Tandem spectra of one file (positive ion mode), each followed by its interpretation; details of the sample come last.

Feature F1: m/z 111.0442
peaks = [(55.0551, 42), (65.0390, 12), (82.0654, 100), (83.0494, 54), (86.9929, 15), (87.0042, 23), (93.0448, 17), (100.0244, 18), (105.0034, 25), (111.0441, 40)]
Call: Ion C6H7O2+, likely [M+H]+ of C6H6O2; structure open. Retention time: 1.1 min.

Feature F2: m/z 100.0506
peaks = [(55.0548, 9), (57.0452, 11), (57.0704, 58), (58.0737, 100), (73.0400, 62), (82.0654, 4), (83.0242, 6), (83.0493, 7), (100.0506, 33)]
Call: Ion C3H6N3O+, likely [M+H]+ of C3H5N3O; structure open. Much of the strong signal is not assigned to this ion. Retention time: 1.7 min.

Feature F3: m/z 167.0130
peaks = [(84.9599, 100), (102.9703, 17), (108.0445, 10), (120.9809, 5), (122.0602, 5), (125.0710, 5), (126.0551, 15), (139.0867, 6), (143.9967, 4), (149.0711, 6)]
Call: Probably not a sample metabolite as such: calcium adduct ion, CaC5H7N2O2+. Confidence 0.65. Retention time: 1.2 min.

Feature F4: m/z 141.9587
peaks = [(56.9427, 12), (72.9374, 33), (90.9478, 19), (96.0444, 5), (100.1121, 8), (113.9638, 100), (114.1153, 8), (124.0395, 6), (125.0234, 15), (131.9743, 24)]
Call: Likely inorganic or metal-containing ion. Confidence 0.80. Retention time: 1.8 min.

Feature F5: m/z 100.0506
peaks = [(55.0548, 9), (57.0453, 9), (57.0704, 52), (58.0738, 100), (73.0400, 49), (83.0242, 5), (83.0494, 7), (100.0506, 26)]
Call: Ion C3H6N3O+, likely [M+H]+ of C3H5N3O; structure open. Much of the strong signal is not assigned to this ion. Retention time: 1.4 min.

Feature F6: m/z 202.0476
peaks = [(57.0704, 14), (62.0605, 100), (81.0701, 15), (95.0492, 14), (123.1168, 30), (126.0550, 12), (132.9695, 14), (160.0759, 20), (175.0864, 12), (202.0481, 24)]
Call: Composition C9H9NNaO3+; not identified further. This ion alone may not settle the call. Retention time: 1.2 min.

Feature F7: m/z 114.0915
peaks = [(68.0499, 6, "C4H6N+ loss of C2H6O"), (69.0339, 8, "C4H5O+ loss of C2H7N"), (69.0703, 7, "C5H9+ loss of CH3NO"), (72.0812, 10, "C4H10N+ loss of C2H2O"), (72.9375, 28), (79.0545, 5, "C6H7+ loss of H2O + NH3"), (86.0602, 6, "C4H8NO+ loss of C2H4"), (90.9478, 8), (96.0809, 8, "C6H10N+ loss of H2O"), (114.0915, 100, "precursor")]
Call: Ion C6H12NO+, likely [M+H]+ of C6H11NO; structure open. Confidence 0.80. Retention time: 1.1 min.
Candidates for C6H11NO [M+H]+, with the chance of each: Caprolactam, OC1=NCCCCC1 (0.13); 3-iminohexan-2-one, CCCC(=N)C(C)=O (0.05); not listed (0.82)

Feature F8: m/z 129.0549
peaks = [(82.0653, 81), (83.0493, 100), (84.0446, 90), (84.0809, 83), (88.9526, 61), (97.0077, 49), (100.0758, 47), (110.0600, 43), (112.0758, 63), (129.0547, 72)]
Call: Neutral losses: CH2O2 to 83.0493. By mass alone: 84.0446 C4H6NO+, 83.0493 C5H7O+. Possible markers: 84.0446 (glutamate or glutamine fragment). Retention time: 1.6 min.

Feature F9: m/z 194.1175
peaks = [(58.0656, 21, "C3H8N+"), (80.0497, 10, "C5H6N+"), (81.0337, 12, "C5H5O+"), (98.0601, 11, "C5H8NO+ loss of C6H8O"), (135.0441, 62, "C8H7O2+ loss of C3H9N"), (138.0663, 13), (148.0757, 11, "C9H10NO+ loss of C2H6O"), (149.0597, 10, "C9H9O2+ loss of C2H7N"), (176.0709, 17), (194.1177, 100, "precursor")]
Call: Ion C11H16NO2+, likely [M+H]+ of C11H15NO2; structure open. Confidence 0.85. Retention time: 1.4 min.
Candidates, with the chance of each: isoproterenol, CC(C)NCC(O)c1ccc(O)c(O)c1 as [M+H-H2O]+ (0.17); 1,3-Benzodioxolylbutanamine, CCC(N)Cc1ccc2c(c1)OCO2 as [M+H]+ (0.08); not listed (0.75)

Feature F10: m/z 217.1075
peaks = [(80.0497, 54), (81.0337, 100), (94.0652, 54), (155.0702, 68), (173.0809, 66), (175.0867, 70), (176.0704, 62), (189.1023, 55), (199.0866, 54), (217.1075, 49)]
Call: By mass alone: 173.0809 C8H13O4+, 155.0702 C8H11O3+, 94.0652 C6H8N+, 81.0337 C5H5O+, 80.0497 C5H6N+. Retention time: 1.6 min.

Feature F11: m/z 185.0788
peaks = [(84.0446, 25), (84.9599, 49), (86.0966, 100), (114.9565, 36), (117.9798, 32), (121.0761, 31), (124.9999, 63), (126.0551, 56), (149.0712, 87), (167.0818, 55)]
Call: By mass alone: 126.0551 C6H8NO2+, 121.0761 C7H9N2+. Retention time: 1.1 min.

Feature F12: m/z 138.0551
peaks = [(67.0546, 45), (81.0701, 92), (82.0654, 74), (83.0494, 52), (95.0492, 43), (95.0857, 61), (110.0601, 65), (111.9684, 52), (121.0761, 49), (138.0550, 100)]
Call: Composition C7H8NO2+; not identified further. Retention time: 1.8 min.

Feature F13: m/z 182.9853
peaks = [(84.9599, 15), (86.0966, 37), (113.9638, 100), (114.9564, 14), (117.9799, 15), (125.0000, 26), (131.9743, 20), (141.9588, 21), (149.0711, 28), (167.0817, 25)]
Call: Probably not a sample metabolite as such: iron adduct ion, FeC5H7N2O2+. This scan alone may not settle the call. Confidence 0.71. Retention time: 1.5 min.

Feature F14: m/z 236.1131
peaks = [(57.0340, 10, "C3H5O+"), (90.9767, 4), (159.0654, 100, "C7H11O4+ loss of C2H7NO2"), (160.0686, 10)]
Call: Likely triacetin, CC(=O)OCC(COC(C)=O)OC(C)=O (C9H14O6, [M+NH4]+). Confidence 0.89. Retention time: 1.3 min.
Candidates for C9H14O6 [M+NH4]+, with the chance of each: triacetin, CC(=O)OCC(COC(C)=O)OC(C)=O (0.89); not listed (0.11)

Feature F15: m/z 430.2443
peaks = [(81.0701, 10, "C6H9+"), (89.0598, 72, "C4H9O2+"), (102.0914, 9, "C5H12NO+"), (115.0391, 12, "C5H7O3+"), (123.1169, 34, "C9H15+"), (133.0860, 43, "C6H13O3+"), (159.0653, 32, "C7H11O4+"), (216.1233, 100, "C10H18NO4+"), (217.1269, 12), (430.2427, 15, "precursor")]
Call: Ion C21H36NO8+, likely [M+H]+ of C21H35NO8; structure open. Confidence 0.89. Retention time: 1.3 min.
Candidates for C21H35NO8 [M+H]+, with the chance of each: COC(=O)CCC(=O)OCCN1C(C)(C)CC(OC(=O)CCC(=O)OC)CC1(C)C (0.51); not listed (0.49)

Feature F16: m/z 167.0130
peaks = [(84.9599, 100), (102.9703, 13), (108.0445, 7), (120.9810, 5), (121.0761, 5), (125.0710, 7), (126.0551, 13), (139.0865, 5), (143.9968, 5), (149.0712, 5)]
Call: Probably not a sample metabolite as such: calcium adduct ion, CaC5H7N2O2+. Confidence 0.65. Retention time: 1.6 min.

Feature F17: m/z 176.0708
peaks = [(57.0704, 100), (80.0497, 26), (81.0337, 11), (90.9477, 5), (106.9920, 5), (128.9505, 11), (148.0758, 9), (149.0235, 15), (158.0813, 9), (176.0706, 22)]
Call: Composition C10H10NO2+; not identified further. This scan alone may not settle the call. Retention time: 1.7 min.

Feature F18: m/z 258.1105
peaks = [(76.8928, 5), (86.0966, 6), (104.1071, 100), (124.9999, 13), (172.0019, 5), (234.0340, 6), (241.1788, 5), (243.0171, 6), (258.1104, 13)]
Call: Candidate ion formulas, none certain: C8H21NO6P+ 0.41. By mass alone: 104.1071 C5H14NO+, 86.0966 C5H12N+. Possible markers: 104.1071 (choline). Retention time: 1.0 min.

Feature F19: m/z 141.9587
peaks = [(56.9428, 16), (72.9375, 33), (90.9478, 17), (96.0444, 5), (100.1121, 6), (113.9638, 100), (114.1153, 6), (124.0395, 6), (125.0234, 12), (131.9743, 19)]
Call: Likely inorganic or metal-containing ion. Confidence 0.80. Retention time: 1.2 min.

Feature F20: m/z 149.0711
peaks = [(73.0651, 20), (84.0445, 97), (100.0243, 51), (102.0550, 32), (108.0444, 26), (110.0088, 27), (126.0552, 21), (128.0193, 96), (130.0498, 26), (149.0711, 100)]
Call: Composition C8H9N2O+; not identified further. This scan alone may not settle the call. Retention time: 1.3 min.

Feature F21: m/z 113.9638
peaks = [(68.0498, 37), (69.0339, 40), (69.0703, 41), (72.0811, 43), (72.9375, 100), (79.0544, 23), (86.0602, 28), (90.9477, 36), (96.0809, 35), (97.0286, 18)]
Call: Probably not a sample metabolite as such: iron adduct ion, FeC2H4NO+. This scan alone may not settle the call. Confidence 0.95. Retention time: 1.2 min.

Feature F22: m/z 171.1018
peaks = [(67.0546, 53, "C5H7+"), (84.9599, 47), (98.9842, 30), (100.1121, 88), (107.0856, 30, "C8H11+ loss of CH2O2 + H2O"), (109.1013, 100, "C8H13+ loss of CH2O3"), (111.0805, 44, "C7H11O+ loss of C2H4O2"), (125.0962, 40, "C8H13O+ loss of CH2O2"), (126.0551, 67), (127.0390, 50, "C6H7O3+ loss of C3H8")]
Call: Ion C9H15O3+, likely [M+H]+ of C9H14O3; structure open. Confidence 0.88. Retention time: 1.3 min.

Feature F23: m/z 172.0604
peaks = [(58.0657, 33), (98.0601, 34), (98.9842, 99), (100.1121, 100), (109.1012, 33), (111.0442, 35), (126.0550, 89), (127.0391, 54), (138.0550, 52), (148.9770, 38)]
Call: Composition C7H10NO4+; not identified further. This scan alone may not settle the call. Retention time: 1.0 min.

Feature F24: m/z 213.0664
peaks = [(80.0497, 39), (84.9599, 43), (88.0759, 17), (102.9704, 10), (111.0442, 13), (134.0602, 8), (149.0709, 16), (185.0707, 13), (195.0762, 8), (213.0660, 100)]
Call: Ion formula probably C12H9N2O2+. This scan alone may not settle the call. Retention time: 1.5 min.

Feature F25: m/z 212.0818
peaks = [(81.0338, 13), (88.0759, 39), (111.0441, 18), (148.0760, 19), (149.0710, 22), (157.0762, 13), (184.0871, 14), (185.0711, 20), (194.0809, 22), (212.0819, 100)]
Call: Ion formula probably C12H10N3O+. Retention time: 1.1 min.

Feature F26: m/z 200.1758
peaks = [(58.0656, 82, "C3H8N+"), (62.0605, 35, "C2H8NO+"), (72.0811, 100, "C4H10N+"), (81.0700, 25, "C6H9+"), (128.1072, 34, "C7H14NO+ loss of C3H8N2"), (128.9508, 41), (131.9743, 24), (155.1181, 28, "C8H15N2O+ loss of C2H7N"), (167.1067, 25), (173.0921, 24)]
Call: Ion formula probably C10H22N3O+. Confidence 0.59. Retention time: 1.2 min.

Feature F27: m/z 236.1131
peaks = [(57.0340, 11, "C3H5O+"), (61.0289, 6, "C2H5O2+"), (81.0337, 4, "C5H5O+"), (90.9767, 8), (111.0441, 6, "C6H7O2+"), (159.0654, 100, "C7H11O4+ loss of C2H7NO2"), (160.0686, 12), (213.9227, 5), (219.1130, 4), (220.0971, 6)]
Call: Likely triacetin, CC(=O)OCC(COC(C)=O)OC(C)=O (C9H14O6, [M+NH4]+). Confidence 0.83. Retention time: 1.6 min.
Candidates for C9H14O6 [M+NH4]+, with the chance of each: triacetin, CC(=O)OCC(COC(C)=O)OC(C)=O (0.83); not listed (0.17)

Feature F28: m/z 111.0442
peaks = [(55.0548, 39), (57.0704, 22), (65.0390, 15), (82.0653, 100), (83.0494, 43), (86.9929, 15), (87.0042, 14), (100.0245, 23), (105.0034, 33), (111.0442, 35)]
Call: Composition C6H7O2+; not identified further. May be an in-source fragment. Retention time: 1.6 min.

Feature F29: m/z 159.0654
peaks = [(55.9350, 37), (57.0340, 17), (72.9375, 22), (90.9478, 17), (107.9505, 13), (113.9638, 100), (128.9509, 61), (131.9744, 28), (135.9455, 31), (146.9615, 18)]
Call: Composition C7H11O4+; not identified further. May be an in-source fragment. Much of the strong signal is not assigned to this ion. Retention time: 1.3 min.

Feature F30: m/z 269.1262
peaks = [(182.0578, 71, "C10H9NNaO+ loss of C4H9NO"), (183.0613, 6), (210.0527, 100, "C11H9NNaO2+ loss of C3H9N"), (211.0562, 15), (269.1262, 39, "precursor")]
Call: Likely Hypaphorine, C[N+](C)(C)C(Cc1c[nH]c2ccccc12)C(=O)O (C14H18N2O2, [M+Na]+). Confidence 0.81. Retention time: 1.2 min.
Candidates, with the chance of each: Hypaphorine, C[N+](C)(C)C(Cc1c[nH]c2ccccc12)C(=O)O as [M+Na]+ (0.81); 3-(1H-indol-3-yl)-2-(propylamino)propanoic acid, CCCNC(Cc1c[nH]c2ccccc12)C(=O)O as [M+Na]+ (0.07); not listed (0.12)

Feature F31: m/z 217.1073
peaks = [(81.0337, 41, "C5H5O+"), (94.0651, 21), (111.0441, 72, "C6H7O2+"), (155.0704, 91, "C8H11O3+ loss of C2H6O2"), (173.0809, 100, "C8H13O4+ loss of C2H4O"), (173.0922, 71), (175.0867, 32), (176.0708, 22), (199.0864, 22), (217.1073, 53, "precursor")]
Call: Ion formula probably C10H17O5+. Confidence 0.59. Retention time: 1.3 min.

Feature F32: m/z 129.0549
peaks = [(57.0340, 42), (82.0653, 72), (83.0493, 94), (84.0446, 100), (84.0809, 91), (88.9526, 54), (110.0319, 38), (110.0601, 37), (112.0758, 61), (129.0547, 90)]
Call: Neutral losses: CH2O2 to 83.0493. By mass alone: 84.0446 C4H6NO+, 83.0493 C5H7O+. Possible markers: 84.0446 (glutamate or glutamine fragment). Retention time: 1.2 min.

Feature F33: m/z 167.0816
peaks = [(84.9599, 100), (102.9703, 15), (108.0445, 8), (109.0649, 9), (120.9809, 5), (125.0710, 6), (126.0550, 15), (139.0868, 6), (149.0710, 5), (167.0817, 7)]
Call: Ion C8H11N2O2+, likely [M+H]+ of C8H10N2O2; structure open. Much of the strong signal is not assigned to this ion. Retention time: 1.3 min.

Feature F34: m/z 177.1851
peaks = [(57.0704, 100, "C4H9+"), (58.0738, 6), (81.0339, 5), (83.0494, 4), (88.0218, 3), (90.9478, 4), (105.0701, 3), (111.0442, 12), (128.9510, 8), (149.0235, 8)]
Call: Ion formula probably C10H25O2+. Confidence 0.71. Retention time: 1.4 min.
Candidates for C5H12O [2M+H]+, with the chance of each: Methyl tert-butyl ether, COC(C)(C)C (0.30); not listed (0.70)

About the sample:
Species: Homo sapiens
Instrument: Q Exactive
Study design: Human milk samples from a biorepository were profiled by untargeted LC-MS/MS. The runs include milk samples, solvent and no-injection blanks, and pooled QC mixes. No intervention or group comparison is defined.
Material: human milk
